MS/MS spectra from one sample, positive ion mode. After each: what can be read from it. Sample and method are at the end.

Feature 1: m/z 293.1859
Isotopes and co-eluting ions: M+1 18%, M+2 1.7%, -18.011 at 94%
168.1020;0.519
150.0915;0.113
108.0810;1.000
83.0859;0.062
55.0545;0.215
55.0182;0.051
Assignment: Formula candidates: C16H25N2O3+ (100% of fragment height). If right, neutral C16H24N2O3, [M+H]+. Assuming C16H25N2O3+: assigned ions: 168.1020 C9H14NO2+, 150.0915 C9H12NO+, 108.0810 C7H10N+, 83.0859 C6H11+, 55.0545 C4H7+, 55.0182 C3H3O+. RT 481 s. Energy setting: 40.

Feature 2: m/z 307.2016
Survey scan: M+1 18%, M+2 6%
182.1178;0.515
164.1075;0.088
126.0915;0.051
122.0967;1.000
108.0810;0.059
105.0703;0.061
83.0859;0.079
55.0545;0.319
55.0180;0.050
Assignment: Best ion formula, uncertain: C17H27N2O3+. Confidence 0.51. RT 559 s. Energy setting: 40.
Assigned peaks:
182.1178 C10H16NO2+
164.1075 C10H14NO+
126.0915 C7H12NO+
122.0967 C8H12N+
108.0810 C7H10N+
105.0703 C8H9+
83.0859 C6H11+
55.0545 C4H7+
55.0180 C3H3O+

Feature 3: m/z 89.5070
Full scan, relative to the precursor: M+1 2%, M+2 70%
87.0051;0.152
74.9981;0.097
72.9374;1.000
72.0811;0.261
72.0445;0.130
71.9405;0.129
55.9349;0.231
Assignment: Unassigned. RT 698 s. Energy setting: 40.

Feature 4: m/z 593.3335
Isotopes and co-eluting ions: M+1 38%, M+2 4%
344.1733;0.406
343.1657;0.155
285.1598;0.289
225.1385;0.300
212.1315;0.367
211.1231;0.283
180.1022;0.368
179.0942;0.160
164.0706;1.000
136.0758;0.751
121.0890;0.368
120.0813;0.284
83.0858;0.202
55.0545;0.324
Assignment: Best ion formula, uncertain: C33H45N4O6+. The call may need more than this one scan. Confidence 0.66. RT 509 s. Energy setting: 40.
Ranked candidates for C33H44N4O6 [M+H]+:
Urobilinogen, CCC1=C(C)C(Cc2[nH]c(Cc3[nH]c(CC4NC(=O)C(C)=C4CC)c(C)c3CCC(=O)O)c(CCC(=O)O)c2C)NC1=O 0.32
CCC=C(C)C(Cc1[nH]c(C=C2N=C(CC3NC(=O)C(C)=C3CC)C(C)=C2CCC(=O)O)c(CCC(=O)O)c1C)NC=O 0.06
other 0.62
Assigned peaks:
344.1733 C19H24N2O4+•
343.1657 C19H23N2O4+
285.1598 C17H21N2O2+
225.1385 C15H17N2+
212.1315 C14H16N2+•
211.1231 C14H15N2+
180.1022 C10H14NO2+
179.0942 C10H13NO2+•
164.0706 C9H10NO2+
136.0758 C8H10NO+
121.0890 C8H11N+•
120.0813 C8H10N+
83.0858 C6H11+
55.0545 C4H7+

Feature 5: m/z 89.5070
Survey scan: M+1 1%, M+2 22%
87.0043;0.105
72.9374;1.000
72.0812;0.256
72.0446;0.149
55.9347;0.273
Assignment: No annotation. RT 559 s. Energy setting: 40.

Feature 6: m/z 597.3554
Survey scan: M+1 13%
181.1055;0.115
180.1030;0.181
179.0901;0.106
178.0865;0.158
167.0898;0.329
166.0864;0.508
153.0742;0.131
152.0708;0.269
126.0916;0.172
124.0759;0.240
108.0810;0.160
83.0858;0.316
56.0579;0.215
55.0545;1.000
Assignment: Formula candidates: C26H53N4O9S+ (81% of fragment height). RT 496 s. Energy setting: 40.

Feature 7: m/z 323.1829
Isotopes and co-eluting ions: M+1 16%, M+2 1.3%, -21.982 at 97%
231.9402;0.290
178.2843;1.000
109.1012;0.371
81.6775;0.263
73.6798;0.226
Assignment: Best ion formula, uncertain: C16H28NaO5+. Another ion of the same compound would help confirm this. Much of the strong signal is not assigned to this ion. RT 641 s. Energy setting: 40.

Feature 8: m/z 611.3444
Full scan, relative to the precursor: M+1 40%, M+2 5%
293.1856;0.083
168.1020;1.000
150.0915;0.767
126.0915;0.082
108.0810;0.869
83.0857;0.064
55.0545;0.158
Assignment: Best ion formula, uncertain: C33H47N4O7+. Class: Tetrapyrroles and derivatives. Confidence 0.85. RT 627 s. Energy setting: 40.
Assigned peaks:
293.1856 C16H25N2O3+
168.1020 C9H14NO2+
150.0915 C9H12NO+
126.0915 C7H12NO+
108.0810 C7H10N+
83.0857 C6H11+
55.0545 C4H7+

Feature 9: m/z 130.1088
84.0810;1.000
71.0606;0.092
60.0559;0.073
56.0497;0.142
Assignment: Ion C4H12N5+, likely [M+H]+ of C4H11N5; structure open. Much of the strong signal is not assigned to this ion. The spectrum may be mixed. RT 704 s. Energy setting: 40.

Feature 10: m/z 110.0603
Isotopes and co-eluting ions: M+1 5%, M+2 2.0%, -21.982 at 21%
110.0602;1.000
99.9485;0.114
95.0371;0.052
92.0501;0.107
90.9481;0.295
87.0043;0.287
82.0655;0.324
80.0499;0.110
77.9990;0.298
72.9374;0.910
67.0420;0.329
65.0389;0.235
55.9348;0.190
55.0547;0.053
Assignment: Best ion formula, uncertain: C6H8NO+. RT 519 s. Energy setting: 40.

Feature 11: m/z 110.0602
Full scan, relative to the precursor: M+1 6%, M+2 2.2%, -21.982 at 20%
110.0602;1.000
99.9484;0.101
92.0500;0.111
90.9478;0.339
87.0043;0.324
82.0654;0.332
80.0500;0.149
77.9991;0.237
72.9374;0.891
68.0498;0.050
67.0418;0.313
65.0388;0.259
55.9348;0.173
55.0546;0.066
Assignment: Best ion formula, uncertain: C6H8NO+. RT 475 s. Energy setting: 40.

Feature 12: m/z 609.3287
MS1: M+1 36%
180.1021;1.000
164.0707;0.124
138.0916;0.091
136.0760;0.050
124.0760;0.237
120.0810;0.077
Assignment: Ion formula C33H45N4O7+; adduct and structure open. Class: Tetrapyrroles and derivatives. A better scan would help confirm this. Confidence 0.93. RT 584 s. Energy setting: 40.
Assigned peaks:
180.1021 C10H14NO2+
164.0707 C9H10NO2+
138.0916 C8H12NO+
136.0760 C8H10NO+
124.0760 C7H10NO+
120.0810 C8H10N+

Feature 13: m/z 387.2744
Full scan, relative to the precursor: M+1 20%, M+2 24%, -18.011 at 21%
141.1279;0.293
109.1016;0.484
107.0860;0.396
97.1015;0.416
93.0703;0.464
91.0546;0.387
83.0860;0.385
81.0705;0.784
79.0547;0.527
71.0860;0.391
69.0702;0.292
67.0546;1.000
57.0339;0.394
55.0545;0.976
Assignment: Ion C21H39O6+, likely [M+H]+ of C21H38O6; structure open. Confidence 0.86. RT 648 s. Energy setting: 40.
Assigned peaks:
141.1279 C9H17O+
109.1016 C8H13+
107.0860 C8H11+
97.1015 C7H13+
93.0703 C7H9+
91.0546 C7H7+
83.0860 C6H11+
81.0705 C6H9+
79.0547 C6H7+
71.0860 C5H11+
69.0702 C5H9+
67.0546 C5H7+
57.0339 C3H5O+
55.0545 C4H7+

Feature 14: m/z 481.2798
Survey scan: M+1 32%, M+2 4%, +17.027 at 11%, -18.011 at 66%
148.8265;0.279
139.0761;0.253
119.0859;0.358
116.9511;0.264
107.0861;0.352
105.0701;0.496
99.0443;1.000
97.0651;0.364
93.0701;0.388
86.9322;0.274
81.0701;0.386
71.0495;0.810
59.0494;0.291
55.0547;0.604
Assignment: Formula candidates: C26H41O8+ (74% of fragment height). If right, neutral C26H40O8, [M+H]+. Assuming C26H41O8+: peaks explained: 139.0761 C8H11O2+, 119.0859 C9H11+, 107.0861 C8H11+, 105.0701 C8H9+, 99.0443 C5H7O2+, 97.0651 C6H9O+, 93.0701 C7H9+, 81.0701 C6H9+, 71.0495 C4H7O+, 59.0494 C3H7O+, 55.0547 C4H7+. RT 551 s. Energy setting: 40.

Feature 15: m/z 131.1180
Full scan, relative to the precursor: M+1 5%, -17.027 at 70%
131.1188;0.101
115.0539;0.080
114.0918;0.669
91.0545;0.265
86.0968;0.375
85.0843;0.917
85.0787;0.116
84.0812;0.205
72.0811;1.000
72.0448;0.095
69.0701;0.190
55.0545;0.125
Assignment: Ion C6H15N2O+, likely [M+H]+ of C6H14N2O; structure open. Class: Carboxylic acids and derivatives. A better scan would help confirm this. Confidence 0.92. RT 704 s. Energy setting: 40.
Ranked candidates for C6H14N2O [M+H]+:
N-acetylputrescine, CC(=O)NCCCCN 0.11
N-(5-aminopentyl)formamide, NCCCCCNC=O 0.03
other 0.86
Assigned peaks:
131.1188 C6H15N2O+ (precursor)
114.0918 C6H12NO+ (loss of NH3)
86.0968 C5H12N+ (loss of CH3NO)
84.0812 C5H10N+ (loss of CH5NO)
72.0811 C4H10N+ (loss of C2H5NO)
72.0448 C3H6NO+ (loss of C3H9N)
69.0701 C5H9+ (loss of CH6N2O)
55.0545 C4H7+ (loss of C2H8N2O)

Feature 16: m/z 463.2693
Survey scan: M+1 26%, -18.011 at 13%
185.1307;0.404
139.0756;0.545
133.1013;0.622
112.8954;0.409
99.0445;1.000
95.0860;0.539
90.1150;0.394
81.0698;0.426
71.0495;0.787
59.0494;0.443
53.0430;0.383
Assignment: Best ion formula, uncertain: C26H39O7+. Confidence 0.50. RT 551 s. Energy setting: 40.
Assigned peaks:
139.0756 C8H11O2+
133.1013 C10H13+
99.0445 C5H7O2+
95.0860 C7H11+
81.0698 C6H9+
71.0495 C4H7O+
59.0494 C3H7O+

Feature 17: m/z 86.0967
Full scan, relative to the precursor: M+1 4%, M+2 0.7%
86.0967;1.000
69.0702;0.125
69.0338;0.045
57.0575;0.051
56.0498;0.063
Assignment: Best ion formula, uncertain: C5H12N+. Confidence 0.88. RT 542 s. Energy setting: 40.
Ranked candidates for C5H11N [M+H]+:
pent-1-en-2-amine, C=C(N)CCC 0.13
Piperidine, C1CCNCC1 0.09
3-methylbutan-2-imine, CC(=N)C(C)C 0.08
3-methylbut-1-en-1-amine, CC(C)C=CN 0.06
Cyclopentylamine, NC1CCCC1 0.03
other 0.61
Assigned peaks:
86.0967 C5H12N+ (precursor)
69.0702 C5H9+ (loss of NH3)
56.0498 C3H6N+ (loss of C2H6)

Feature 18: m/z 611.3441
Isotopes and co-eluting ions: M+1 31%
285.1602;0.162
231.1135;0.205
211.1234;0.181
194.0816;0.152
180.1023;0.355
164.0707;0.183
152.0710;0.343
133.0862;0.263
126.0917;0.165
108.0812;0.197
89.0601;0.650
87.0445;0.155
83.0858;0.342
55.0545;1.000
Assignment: Not annotated. RT 471 s. Energy setting: 40.

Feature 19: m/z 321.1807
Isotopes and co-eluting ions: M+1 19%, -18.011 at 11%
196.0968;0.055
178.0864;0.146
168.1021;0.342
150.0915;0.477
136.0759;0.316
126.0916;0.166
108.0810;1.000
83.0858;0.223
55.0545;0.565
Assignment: Ion C17H25N2O4+, likely [M+H]+ of C17H24N2O4; structure open. Confidence 0.88. RT 478 s. Energy setting: 40.
Assigned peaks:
196.0968 C10H14NO3+
178.0864 C10H12NO2+
168.1021 C9H14NO2+
150.0915 C9H12NO+
136.0759 C8H10NO+
126.0916 C7H12NO+
108.0810 C7H10N+
83.0858 C6H11+
55.0545 C4H7+

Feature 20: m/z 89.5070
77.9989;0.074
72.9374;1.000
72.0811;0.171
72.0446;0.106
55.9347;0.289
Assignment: No annotation. RT 469 s. Energy setting: 40.

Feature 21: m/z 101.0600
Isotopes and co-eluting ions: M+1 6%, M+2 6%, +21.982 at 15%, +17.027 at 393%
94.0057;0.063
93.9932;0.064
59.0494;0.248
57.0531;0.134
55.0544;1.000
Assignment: Ion C5H9O2+, likely [M+H]+ of C5H8O2; structure open. Confidence 0.82. RT 494 s. Energy setting: 40.
Ranked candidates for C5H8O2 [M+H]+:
Acetylacetone, CC(=O)CC(C)=O 0.34
CCC(=O)C(C)=O 0.06
Tiglic acid, CC=C(C)C(=O)O 0.04
3,3-Dimethylacrylic acid, CC(C)=CC(=O)O 0.04
4,4-dimethyloxetan-2-one, CC1(C)CC(=O)O1 0.03
other 0.49
Assigned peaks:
59.0494 C3H7O+ (loss of C2H2O)
55.0544 C4H7+ (loss of CH2O2)

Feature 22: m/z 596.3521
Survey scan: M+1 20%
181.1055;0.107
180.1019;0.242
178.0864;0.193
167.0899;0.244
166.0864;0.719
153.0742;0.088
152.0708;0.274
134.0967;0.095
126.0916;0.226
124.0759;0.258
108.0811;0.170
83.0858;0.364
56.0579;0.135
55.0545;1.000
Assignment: Unknown. RT 496 s. Energy setting: 40.

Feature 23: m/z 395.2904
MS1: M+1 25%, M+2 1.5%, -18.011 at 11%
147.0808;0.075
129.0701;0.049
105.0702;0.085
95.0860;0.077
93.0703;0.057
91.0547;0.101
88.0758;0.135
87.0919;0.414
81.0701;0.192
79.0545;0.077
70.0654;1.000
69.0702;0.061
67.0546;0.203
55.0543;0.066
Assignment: Best ion formula, uncertain: C22H39N2O4+. Confidence 0.69. RT 640 s. Energy setting: 40.
Assigned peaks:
147.0808 C10H11O+
129.0701 C10H9+
105.0702 C8H9+
95.0860 C7H11+
93.0703 C7H9+
91.0547 C7H7+
88.0758 C4H10NO+
87.0919 C4H11N2+
81.0701 C6H9+
79.0545 C6H7+
70.0654 C4H8N+
69.0702 C5H9+
67.0546 C5H7+
55.0543 C4H7+

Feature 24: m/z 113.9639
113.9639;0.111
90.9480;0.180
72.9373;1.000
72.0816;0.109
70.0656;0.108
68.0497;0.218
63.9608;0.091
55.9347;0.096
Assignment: Unassigned. The spectrum may be mixed. RT 600 s. Energy setting: 40.

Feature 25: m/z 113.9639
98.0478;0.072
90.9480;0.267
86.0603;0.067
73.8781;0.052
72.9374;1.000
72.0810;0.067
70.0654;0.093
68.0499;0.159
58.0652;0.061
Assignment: Unassigned. The spectrum may be mixed. RT 476 s. Energy setting: 40.

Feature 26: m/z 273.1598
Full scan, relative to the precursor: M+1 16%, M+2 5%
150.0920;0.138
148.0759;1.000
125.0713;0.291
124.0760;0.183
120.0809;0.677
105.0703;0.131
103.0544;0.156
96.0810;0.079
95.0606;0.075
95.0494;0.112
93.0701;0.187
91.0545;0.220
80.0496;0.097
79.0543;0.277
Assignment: Best ion formula, uncertain: C16H21N2O2+. Confidence 0.79. RT 526 s. Energy setting: 40.
Assigned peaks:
150.0920 C9H12NO+
148.0759 C9H10NO+
125.0713 C6H9N2O+
124.0760 C7H10NO+
120.0809 C8H10N+
105.0703 C8H9+
103.0544 C8H7+
96.0810 C6H10N+
95.0606 C5H7N2+
95.0494 C6H7O+
93.0701 C7H9+
91.0545 C7H7+
80.0496 C5H6N+
79.0543 C6H7+

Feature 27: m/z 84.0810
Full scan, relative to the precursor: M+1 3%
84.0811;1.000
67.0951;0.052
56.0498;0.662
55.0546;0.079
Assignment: Ion C5H10N+, likely [M+H]+ of C5H9N; structure open. Confidence 0.80. RT 651 s. Energy setting: 40.
Ranked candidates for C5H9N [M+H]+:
Pentanenitrile, CCCCC#N 0.19
2-methyl-1-azabicyclo[1.1.1]pentane, CC1C2CN1C2 0.14
2-Methylbutyronitrile, CCC(C)C#N 0.07
other 0.60
Assigned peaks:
84.0811 C5H10N+ (precursor)
56.0498 C3H6N+ (loss of C2H4)
55.0546 C4H7+ (loss of CH3N)

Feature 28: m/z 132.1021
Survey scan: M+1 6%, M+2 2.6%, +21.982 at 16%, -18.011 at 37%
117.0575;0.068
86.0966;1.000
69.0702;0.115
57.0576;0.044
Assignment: Tentatively Isoleucine, CCC(C)C(N)C(=O)O or a related isomer (C6H13NO2, [M+H]+). Class: Carboxylic acids and derivatives. Confidence 0.52. RT 678 s. Energy setting: 40.
Ranked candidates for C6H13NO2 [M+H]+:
Isoleucine, CCC(C)C(N)C(=O)O 0.26
Leucine, CC(C)CC(N)C(=O)O 0.09
Norleucine, CCCCC(N)C(=O)O 0.03
other 0.62
Assigned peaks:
86.0966 C5H12N+ (loss of CH2O2)
69.0702 C5H9+ (loss of CH5NO2)

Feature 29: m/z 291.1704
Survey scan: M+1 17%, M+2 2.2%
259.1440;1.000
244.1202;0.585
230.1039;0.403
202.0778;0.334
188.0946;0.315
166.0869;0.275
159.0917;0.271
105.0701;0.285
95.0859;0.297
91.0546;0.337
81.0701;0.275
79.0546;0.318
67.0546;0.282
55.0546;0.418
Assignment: Mass differences fit CH4O to 259.1440. RT 486 s. Energy setting: 40.

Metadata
Organism or sample type: Homo sapiens
Instrument: Thermo Fusion Tribrid Orbitrap
Study design: Untargeted metabolomics of human feces was used to find candidate activators of the aryl hydrocarbon receptor produced by gut microbiota. Feces came from people at risk for cardiovascular disease in a crossover feeding trial with defined diets.
Material: feces
Extract: 80% methanol with 0.1% formic acid
This injection: treatment: defined diet; chromatography: Reversed phase; BEH C18 column (2.1 × 100 mm, 1.7 µm particle size; )
Study: Global profiling for human feces
